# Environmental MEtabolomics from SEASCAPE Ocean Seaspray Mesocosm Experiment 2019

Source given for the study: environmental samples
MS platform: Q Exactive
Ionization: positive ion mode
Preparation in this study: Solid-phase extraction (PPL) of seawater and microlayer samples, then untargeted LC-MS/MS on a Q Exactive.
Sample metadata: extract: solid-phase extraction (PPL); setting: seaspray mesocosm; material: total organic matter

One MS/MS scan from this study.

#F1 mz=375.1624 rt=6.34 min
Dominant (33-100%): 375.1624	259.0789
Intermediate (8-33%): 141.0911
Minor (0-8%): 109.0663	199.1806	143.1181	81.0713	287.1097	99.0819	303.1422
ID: Low-mass fragments fit 143.1181 C7H15N2O+, 141.0911 C8H13O2+.
